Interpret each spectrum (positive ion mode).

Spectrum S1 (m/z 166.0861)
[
#1 91.054 [5] C7H7+
#2 93.072 [5] C7H9+
#3 102.047 [5]
#4 103.055 [84] C8H7+
#5 104.058 [17]
#6 118.067 [6] C8H8N+
#7 119.074 [5]
#8 120.081 [100] C8H10N+
#9 121.084 [10]
]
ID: Tentatively Phenylalanine, NC(Cc1ccccc1)C(=O)O or a related isomer (C9H11NO2, [M+H]+). Retention time: 0.6 min.
Chance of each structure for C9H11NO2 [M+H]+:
  Phenylalanine, NC(Cc1ccccc1)C(=O)O (0.35)
  not listed (0.65)

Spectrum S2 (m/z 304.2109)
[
#1 97.101 [6] C7H13+
#2 125.094 [7]
#3 215.126 [100] C11H19O4+
#4 216.129 [11]
#5 304.210 [11] precursor
]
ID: Likely formula C15H30NO5 ([M]+, ion C15H30NO5+). Retention time: 3.3 min.
Chance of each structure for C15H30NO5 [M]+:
  C[N+](C)(CCO)CCOC(=O)CCCCCCCC(=O)O (in silico) (0.18)
  not listed (0.82)

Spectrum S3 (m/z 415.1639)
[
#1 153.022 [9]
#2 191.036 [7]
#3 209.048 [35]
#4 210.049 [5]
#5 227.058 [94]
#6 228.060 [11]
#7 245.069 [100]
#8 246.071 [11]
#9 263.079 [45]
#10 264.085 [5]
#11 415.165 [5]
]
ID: Candidate ion formulas, none certain: C17H27N4O6S+, score 0.10. Retention time: 3.9 min.

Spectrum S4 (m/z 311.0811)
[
#1 92.049 [8] C6H6N+ (piece *c1ccc(N)cc1)
#2 108.045 [37] C6H6NO+
#3 127.050 [5] C5H7N2O2+
#4 141.053 [7]
#5 154.061 [12] C6H8N3O2+ (piece *Nc1cc(OC)nc(OC)n1)
#6 155.068 [9]
#7 156.011 [34] C6H6NO2S+ (piece *S(=O)(=O)c1ccc(N)cc1)
#8 156.076 [100] C6H10N3O2+ (piece *Nc1cc(OC)nc(OC)n1)
#9 157.078 [8]
#10 173.056 [15] C6H9N2O4+
#11 218.023 [10] C6H8N3O4S+ (piece *S(=O)(=O)Nc1cc(OC)nc(OC)n1)
#12 230.079 [6]
#13 245.105 [15] C12H13N4O2+
#14 311.082 [15] precursor
]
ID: Likely Sulfadimethoxine, COc1cc(NS(=O)(=O)c2ccc(N)cc2)nc(OC)n1 (C12H14N4O4S, [M+H]+). Retention time: 4.4 min.
Chance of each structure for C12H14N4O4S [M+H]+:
  Sulfadimethoxine, COc1cc(NS(=O)(=O)c2ccc(N)cc2)nc(OC)n1 (0.78)
  sulphamoprine, COc1cc(OC)nc(NS(=O)(=O)c2ccc(N)cc2)n1 (0.09)
  Sulfadoxine, COc1ncnc(NS(=O)(=O)c2ccc(N)cc2)c1OC (0.05)
  not listed (0.08)

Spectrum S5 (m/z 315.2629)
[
#1 155.142 [18] C10H19O+
#2 212.200 [100] C13H26NO+
#3 213.203 [13]
]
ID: Tentatively 2-[3-(decanoylamino)propyl-dimethylazaniumyl]acetate, CCCCCCCCCC(=O)NCCC[N+](C)(C)CC(=O)[O-] (C17H34N2O3, [M+H]+). Retention time: 5.1 min.
Chance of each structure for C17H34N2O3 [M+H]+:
  2-[3-(decanoylamino)propyl-dimethylazaniumyl]acetate, CCCCCCCCCC(=O)NCCC[N+](C)(C)CC(=O)[O-] (0.54)
  not listed (0.46)

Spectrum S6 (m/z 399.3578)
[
#1 281.245 [12] C18H33O2+
#2 296.293 [100] C19H38NO+
#3 297.297 [23]
]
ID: [M+H]+ of C23H46N2O3; probably pendecamaine, CCCCCCCCCCCCCCCC(=O)NCCC[N+](C)(C)CC(=O)[O-] or a near isomer. Retention time: 7.5 min.
Chance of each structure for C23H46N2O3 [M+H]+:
  pendecamaine, CCCCCCCCCCCCCCCC(=O)NCCC[N+](C)(C)CC(=O)[O-] (0.80)
  not listed (0.20)

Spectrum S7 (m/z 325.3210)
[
#1 98.083 [2]
#2 141.099 [2]
#3 281.294 [11] C18H37N2+
#4 282.299 [2]
#5 296.290 [4]
#6 307.315 [2]
#7 325.320 [100] precursor
]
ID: The ion is C20H41N2O+. This scan alone may not settle the call. Retention time: 7.5 min.
Chance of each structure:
  1-(2-pentadecyl-2,4-dihydroimidazol-3-yl)ethanol, CCCCCCCCCCCCCCCC1N=CCN1C(C)O as [M+H]+ (0.16)
  2-(2-pentadecyl-4,5-dihydroimidazol-1-yl)ethanol, CCCCCCCCCCCCCCCC1=NCCN1CCO as [M+H]+ (0.07)
  CCCCCCCCCCCCCCC1=NCC[N+]1(C)CCO as [M]+ (0.06)
  not listed (0.71)

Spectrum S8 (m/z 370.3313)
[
#1 95.086 [5] C7H11+
#2 281.246 [100] C18H33O2+
#3 282.251 [29]
#4 370.329 [10] precursor
]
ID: Likely formula C22H44NO3 ([M]+, ion C22H44NO3+). Retention time: 7.6 min.
Chance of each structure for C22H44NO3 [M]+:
  CCCCCCC=CCCCCCCCC(=O)OCC[N+](C)(C)CCO (in silico) (0.19)
  not listed (0.81)

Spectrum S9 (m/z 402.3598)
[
#1 283.264 [100] C18H35O2+
#2 284.266 [25]
#3 402.356 [10] precursor
]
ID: [M]+ of C23H48NO4; probably 2-hexadecanoyloxyethyl-bis(2-hydroxyethyl)-methylazanium, CCCCCCCCCCCCCCCC(=O)OCC[N+](C)(CCO)CCO or a near isomer. Retention time: 7.9 min.
Chance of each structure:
  2-hexadecanoyloxyethyl-bis(2-hydroxyethyl)-methylazanium, CCCCCCCCCCCCCCCC(=O)OCC[N+](C)(CCO)CCO as [M]+ (0.70)
  2-[2-[2-(methylamino)ethoxy]ethoxy]ethyl hexadecanoate, CCCCCCCCCCCCCCCC(=O)OCCOCCOCCNC as [M+H]+ (0.03)
  not listed (0.27)

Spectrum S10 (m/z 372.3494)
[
#1 283.264 [100] C18H35O2+
#2 284.266 [21]
#3 372.347 [11] precursor
]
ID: Tentatively 2-hexadecanoyloxyethyl-(2-hydroxyethyl)-dimethylazanium, CCCCCCCCCCCCCCCC(=O)OCC[N+](C)(C)CCO or a related isomer (C22H46NO3, [M]+). Retention time: 8.1 min.
Chance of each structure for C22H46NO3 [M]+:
  2-hexadecanoyloxyethyl-(2-hydroxyethyl)-dimethylazanium, CCCCCCCCCCCCCCCC(=O)OCC[N+](C)(C)CCO (0.63)
  not listed (0.37)

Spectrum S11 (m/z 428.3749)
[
#1 309.279 [100] C20H37O2+
#2 310.281 [18]
#3 428.372 [10] precursor
]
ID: Tentatively CCCCCCCCC=CCCCCCCCC(=O)OCC[N+](C)(CCO)CCO or a related isomer (C25H50NO4, [M]+). Retention time: 8.1 min.
Chance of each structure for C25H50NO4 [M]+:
  CCCCCCCCC=CCCCCCCCC(=O)OCC[N+](C)(CCO)CCO (0.59)
  not listed (0.41)

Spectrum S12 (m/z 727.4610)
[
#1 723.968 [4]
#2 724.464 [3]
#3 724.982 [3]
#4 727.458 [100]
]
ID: The ion is C37H68NaO12+. Another ion of the same compound would help confirm this. Retention time: 8.1 min.

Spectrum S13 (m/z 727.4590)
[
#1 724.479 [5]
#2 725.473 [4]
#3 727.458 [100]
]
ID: The ion is C37H68NaO12+. Another ion of the same compound would help confirm this. Retention time: 8.1 min.

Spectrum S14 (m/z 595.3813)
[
#1 155.068 [1] C8H11O3+
#2 243.113 [2]
#3 509.274 [3] C27H41O9+
#4 595.380 [100] precursor
]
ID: Tentative composition C33H55O9+. This scan alone may not settle the call. Retention time: 8.2 min.

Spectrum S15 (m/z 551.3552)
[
#1 111.042 [2]
#2 199.094 [2] C8H16NaO4+
#3 425.209 [2] C20H34NaO8+
#4 465.240 [8] C23H38NaO8+
#5 551.354 [100] precursor
]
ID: Likely formula C29H52O8 ([M+Na]+, ion C29H52NaO8+). Retention time: 8.2 min.
Chance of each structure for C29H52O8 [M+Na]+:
  CCCCCCC(C)(C)c1ccc(OCCOCCOCCOCCOCCOCCOCCO)cc1 (0.46)
  not listed (0.54)

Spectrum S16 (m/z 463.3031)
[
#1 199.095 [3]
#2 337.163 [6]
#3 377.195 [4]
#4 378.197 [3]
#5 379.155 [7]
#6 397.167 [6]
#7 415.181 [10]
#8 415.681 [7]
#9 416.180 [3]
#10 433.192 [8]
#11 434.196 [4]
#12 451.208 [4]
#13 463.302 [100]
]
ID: Tentative composition C25H44NaO6+. Another ion of the same compound would help confirm this. Retention time: 8.2 min.

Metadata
Organism listed for the study: Homo sapiens
Instrument: maXis
Material: child mattress dust
Health: no asthma
Data set: Mattress Dust
